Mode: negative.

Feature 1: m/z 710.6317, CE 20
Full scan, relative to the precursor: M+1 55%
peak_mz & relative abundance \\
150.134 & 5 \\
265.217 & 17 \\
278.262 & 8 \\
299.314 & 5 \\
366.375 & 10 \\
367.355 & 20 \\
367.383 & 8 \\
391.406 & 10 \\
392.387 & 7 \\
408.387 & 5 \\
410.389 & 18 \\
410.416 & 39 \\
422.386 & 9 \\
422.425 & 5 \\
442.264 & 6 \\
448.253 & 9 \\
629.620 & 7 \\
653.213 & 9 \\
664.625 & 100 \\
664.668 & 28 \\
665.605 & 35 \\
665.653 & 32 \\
Ion formula probably C43H84NO6-. Confidence 0.82. RT 5.9 min.
Peak formulas, by exact mass: 265.217: C17H29O2-; 366.375: C24H48NO-; 392.387: C26H50NO-; 408.387: C26H50NO2-; 664.625: C42H82NO4- (CH2O2 lost); 665.605: C42H81O5- (CH3NO lost)

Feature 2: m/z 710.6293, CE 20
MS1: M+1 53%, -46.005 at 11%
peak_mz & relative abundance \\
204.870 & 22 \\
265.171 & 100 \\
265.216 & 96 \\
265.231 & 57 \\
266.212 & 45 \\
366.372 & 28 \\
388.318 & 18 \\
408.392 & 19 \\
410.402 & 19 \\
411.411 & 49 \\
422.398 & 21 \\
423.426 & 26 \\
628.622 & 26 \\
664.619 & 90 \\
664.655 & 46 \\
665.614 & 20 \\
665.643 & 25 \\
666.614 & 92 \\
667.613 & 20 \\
Ion formula probably C43H84NO6-. Confidence 0.60. RT 5.9 min.
Peak formulas, by exact mass: 265.216: C17H29O2-; 266.212: C16H28NO2-; 366.372: C24H48NO-; 410.402: C26H52NO2-; 422.398: C27H52NO2-; 628.622: C39H82NO4- (C4H2O2 lost); 665.614: C42H81O5- (CH3NO lost)

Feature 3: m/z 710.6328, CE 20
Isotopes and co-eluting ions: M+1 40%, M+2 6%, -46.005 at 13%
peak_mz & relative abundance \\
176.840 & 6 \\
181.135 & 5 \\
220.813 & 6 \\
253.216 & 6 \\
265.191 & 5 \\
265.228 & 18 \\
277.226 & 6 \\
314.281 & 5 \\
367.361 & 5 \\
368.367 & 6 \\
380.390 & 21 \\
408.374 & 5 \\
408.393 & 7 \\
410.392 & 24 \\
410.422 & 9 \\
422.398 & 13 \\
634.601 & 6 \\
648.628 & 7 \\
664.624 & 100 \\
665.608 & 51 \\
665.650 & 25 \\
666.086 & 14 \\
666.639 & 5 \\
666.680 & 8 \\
Ion formula probably C43H84NO6-. Confidence 0.77. RT 6.0 min.
Peak formulas, by exact mass: 253.216: C16H29O2-; 367.361: C24H47O2-; 380.390: C25H50NO-; 422.398: C27H52NO2-; 648.628: C42H82NO3- (CH2O3 lost); 664.624: C42H82NO4- (CH2O2 lost); 665.608: C42H81O5- (CH3NO lost); 666.639: C42H84NO4- (CO2 lost)

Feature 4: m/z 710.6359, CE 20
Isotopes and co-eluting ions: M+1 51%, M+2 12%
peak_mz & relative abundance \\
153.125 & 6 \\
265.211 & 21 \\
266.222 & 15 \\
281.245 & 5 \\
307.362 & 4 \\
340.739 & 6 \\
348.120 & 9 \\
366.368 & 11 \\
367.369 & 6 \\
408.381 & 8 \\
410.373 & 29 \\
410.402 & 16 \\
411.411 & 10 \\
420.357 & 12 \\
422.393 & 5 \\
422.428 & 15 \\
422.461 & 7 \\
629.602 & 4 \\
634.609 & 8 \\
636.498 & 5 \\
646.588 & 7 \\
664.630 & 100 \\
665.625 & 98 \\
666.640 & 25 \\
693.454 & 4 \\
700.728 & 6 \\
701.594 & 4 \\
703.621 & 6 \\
Ion formula probably C43H84NO6-. RT 6.0 min.

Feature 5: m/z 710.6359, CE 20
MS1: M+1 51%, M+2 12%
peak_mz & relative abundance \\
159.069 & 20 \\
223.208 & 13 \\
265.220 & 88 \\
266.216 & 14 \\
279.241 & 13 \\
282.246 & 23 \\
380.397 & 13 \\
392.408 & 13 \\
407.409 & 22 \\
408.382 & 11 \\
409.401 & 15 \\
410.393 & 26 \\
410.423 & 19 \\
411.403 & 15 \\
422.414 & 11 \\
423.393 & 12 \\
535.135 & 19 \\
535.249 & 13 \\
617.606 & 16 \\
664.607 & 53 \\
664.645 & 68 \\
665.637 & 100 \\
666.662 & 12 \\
Ion formula C43H84NO6-; adduct and structure open. This scan alone may not settle the call. Confidence 0.98. RT 6.0 min.
Peak formulas, by exact mass: 223.208: C15H27O-; 265.220: C17H29O2-; 282.246: C17H32NO2-; 408.382: C26H50NO2-

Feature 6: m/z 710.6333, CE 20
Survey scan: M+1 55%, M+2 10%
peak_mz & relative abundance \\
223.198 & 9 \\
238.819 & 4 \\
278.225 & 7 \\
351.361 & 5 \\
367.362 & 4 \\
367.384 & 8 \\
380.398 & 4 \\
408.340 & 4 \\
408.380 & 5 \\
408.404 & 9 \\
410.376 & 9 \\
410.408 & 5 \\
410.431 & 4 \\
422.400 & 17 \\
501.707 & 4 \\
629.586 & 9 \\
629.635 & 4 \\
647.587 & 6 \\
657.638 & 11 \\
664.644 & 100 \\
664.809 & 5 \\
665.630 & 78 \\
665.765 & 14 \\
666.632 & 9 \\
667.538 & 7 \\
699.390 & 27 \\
Ion formula C43H84NO6-; adduct and structure open. This scan alone may not settle the call. RT 6.0 min.

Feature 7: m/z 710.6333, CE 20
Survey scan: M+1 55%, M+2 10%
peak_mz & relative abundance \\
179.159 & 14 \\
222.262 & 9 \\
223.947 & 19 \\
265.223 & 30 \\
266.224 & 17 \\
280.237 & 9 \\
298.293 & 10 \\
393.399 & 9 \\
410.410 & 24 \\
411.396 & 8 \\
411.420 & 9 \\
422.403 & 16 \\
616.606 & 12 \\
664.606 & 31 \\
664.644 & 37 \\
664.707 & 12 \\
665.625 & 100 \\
Ion formula probably C43H84NO6-. This scan alone may not settle the call. Much of the strong signal is not assigned to this ion. RT 6.0 min.

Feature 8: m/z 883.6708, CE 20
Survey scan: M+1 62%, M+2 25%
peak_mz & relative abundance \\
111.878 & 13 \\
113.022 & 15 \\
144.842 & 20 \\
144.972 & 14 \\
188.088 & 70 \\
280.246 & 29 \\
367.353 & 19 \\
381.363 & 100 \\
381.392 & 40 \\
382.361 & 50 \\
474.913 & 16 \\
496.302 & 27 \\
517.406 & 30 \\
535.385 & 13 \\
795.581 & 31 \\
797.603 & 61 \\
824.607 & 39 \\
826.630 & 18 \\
Ion formula probably C54H91O9-. This scan alone may not settle the call. Much of the strong signal is not assigned to this ion. RT 6.0 min.

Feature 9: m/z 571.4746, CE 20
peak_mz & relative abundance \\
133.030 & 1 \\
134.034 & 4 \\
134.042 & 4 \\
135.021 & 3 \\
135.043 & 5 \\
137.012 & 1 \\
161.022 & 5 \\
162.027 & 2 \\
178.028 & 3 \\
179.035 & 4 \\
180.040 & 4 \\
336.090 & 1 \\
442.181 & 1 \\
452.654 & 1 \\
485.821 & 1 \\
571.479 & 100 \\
Ion formula C37H63O4-; adduct and structure open. This scan alone may not settle the call. RT 6.0 min.

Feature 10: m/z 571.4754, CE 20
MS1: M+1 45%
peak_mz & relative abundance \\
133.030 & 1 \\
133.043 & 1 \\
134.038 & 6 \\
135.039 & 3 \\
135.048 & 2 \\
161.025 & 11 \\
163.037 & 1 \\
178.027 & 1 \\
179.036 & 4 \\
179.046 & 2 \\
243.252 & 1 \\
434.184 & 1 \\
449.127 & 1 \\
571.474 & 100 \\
[M-H]- of C37H64O4; a weak lead is octacosyl (E)-3-(3,4-dihydroxyphenyl)prop-2-enoate, CCCCCCCCCCCCCCCCCCCCCCCCCCCCOC(=O)C=Cc1ccc(O)c(O)c1 or something close to it. Confidence 0.62. RT 6.1 min.
Peak formulas, by exact mass: 133.030: C8H5O2-; 161.025: C9H5O3-; 179.036: C9H7O4-; 571.474: precursor
Possible structures for C37H64O4 [M-H]- (probability): octacosyl (E)-3-(3,4-dihydroxyphenyl)prop-2-enoate, CCCCCCCCCCCCCCCCCCCCCCCCCCCCOC(=O)C=Cc1ccc(O)c(O)c1 (0.62); none of these (0.38)

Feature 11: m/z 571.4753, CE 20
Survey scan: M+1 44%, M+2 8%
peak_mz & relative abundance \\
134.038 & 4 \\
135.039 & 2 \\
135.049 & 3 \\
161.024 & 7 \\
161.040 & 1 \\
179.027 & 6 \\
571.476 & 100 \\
Ion formula probably C37H63O4-. Confidence 0.59. RT 6.1 min.
Peak formulas, by exact mass: 161.024: C9H5O3-; 571.476: precursor
Possible structures for C37H64O4 [M-H]- (probability): octacosyl (E)-3-(3,4-dihydroxyphenyl)prop-2-enoate, CCCCCCCCCCCCCCCCCCCCCCCCCCCCOC(=O)C=Cc1ccc(O)c(O)c1 (0.40); none of these (0.60)

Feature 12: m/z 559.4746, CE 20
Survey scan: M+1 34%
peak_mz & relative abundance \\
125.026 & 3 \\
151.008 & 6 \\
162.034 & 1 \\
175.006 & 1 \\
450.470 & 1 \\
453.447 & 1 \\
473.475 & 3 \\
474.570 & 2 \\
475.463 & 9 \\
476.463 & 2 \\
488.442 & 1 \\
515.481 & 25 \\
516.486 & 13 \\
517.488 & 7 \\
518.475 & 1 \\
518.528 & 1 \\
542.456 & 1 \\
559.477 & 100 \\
Ion formula probably C36H63O4-. This scan alone may not settle the call. RT 6.1 min.

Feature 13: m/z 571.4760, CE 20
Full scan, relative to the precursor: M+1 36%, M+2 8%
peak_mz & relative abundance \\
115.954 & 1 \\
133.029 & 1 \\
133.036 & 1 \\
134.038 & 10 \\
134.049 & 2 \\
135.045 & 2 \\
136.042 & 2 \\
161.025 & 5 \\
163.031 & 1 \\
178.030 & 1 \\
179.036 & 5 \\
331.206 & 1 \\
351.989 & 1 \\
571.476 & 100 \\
[M-H]- of C37H64O4; a weak lead is octacosyl (E)-3-(3,4-dihydroxyphenyl)prop-2-enoate, CCCCCCCCCCCCCCCCCCCCCCCCCCCCOC(=O)C=Cc1ccc(O)c(O)c1 or something close to it. Confidence 0.63. RT 6.1 min.
Peak formulas, by exact mass: 133.029: C8H5O2-; 161.025: C9H5O3-; 179.036: C9H7O4-; 571.476: precursor
Possible structures for C37H64O4 [M-H]- (probability): octacosyl (E)-3-(3,4-dihydroxyphenyl)prop-2-enoate, CCCCCCCCCCCCCCCCCCCCCCCCCCCCOC(=O)C=Cc1ccc(O)c(O)c1 (0.63); none of these (0.37)

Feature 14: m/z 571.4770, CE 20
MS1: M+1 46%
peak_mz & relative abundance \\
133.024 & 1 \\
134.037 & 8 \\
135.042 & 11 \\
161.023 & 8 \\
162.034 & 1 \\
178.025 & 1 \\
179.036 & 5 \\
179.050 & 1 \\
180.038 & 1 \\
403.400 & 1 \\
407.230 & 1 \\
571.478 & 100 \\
Ion formula C37H63O4-; adduct and structure open. Confidence 0.95. RT 6.1 min.
Peak formulas, by exact mass: 161.023: C9H5O3-; 179.036: C9H7O4-; 179.050: C13H7O-; 571.478: precursor

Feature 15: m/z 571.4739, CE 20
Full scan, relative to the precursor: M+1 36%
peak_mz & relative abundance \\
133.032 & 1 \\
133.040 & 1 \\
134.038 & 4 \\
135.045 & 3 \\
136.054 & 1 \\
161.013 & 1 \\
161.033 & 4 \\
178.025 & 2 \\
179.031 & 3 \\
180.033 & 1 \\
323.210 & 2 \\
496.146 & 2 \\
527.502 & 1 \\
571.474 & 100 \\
Ion formula C37H63O4-; adduct and structure open. This scan alone may not settle the call. RT 6.1 min.

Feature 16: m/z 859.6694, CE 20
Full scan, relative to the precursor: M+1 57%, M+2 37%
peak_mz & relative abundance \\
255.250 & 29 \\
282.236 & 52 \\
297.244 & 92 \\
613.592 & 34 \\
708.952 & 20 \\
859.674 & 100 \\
Ion formula probably C52H91O9-. This scan alone may not settle the call. Confidence 0.77. RT 6.2 min.
Peak formulas, by exact mass: 297.244: C18H33O3-; 613.592: C42H77O2-; 859.674: precursor
Possible structures for C51H90O7 [M+HCOO]- (probability): Sitoindoside I, CCCCCCCCCCCCCCCC(=O)OCC1OC(OC2CCC3(C)C(=CCC4C3CCC3(C)C(C(C)CCC(CC)C(C)C)CCC43)C2)C(O)C(O)C1O (0.30); none of these (0.70)

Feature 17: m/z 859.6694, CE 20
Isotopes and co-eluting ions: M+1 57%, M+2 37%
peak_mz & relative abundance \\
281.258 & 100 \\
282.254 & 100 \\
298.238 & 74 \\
Ion formula probably C52H91O9-. This scan alone may not settle the call. RT 6.2 min.

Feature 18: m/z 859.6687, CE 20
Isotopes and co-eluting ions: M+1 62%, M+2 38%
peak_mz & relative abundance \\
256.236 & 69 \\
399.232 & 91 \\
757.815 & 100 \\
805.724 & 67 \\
Ion formula probably C52H91O9-. This scan alone may not settle the call. Much of the strong signal is not assigned to this ion. RT 6.2 min.

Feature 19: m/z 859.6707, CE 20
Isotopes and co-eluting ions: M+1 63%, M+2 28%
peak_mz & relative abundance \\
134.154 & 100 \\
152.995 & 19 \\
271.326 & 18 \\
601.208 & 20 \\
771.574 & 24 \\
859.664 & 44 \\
Ion formula probably C52H91O9-. This scan alone may not settle the call. Much of the strong signal is not assigned to this ion. RT 6.2 min.

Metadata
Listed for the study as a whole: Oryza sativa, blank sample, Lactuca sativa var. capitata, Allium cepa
Acquired on: Waters Xevo G2 Q-Tof
Run details: tissue: leaf, stem; growth med: soil (promix and vermiculite); organism: Basella alba
Dataset: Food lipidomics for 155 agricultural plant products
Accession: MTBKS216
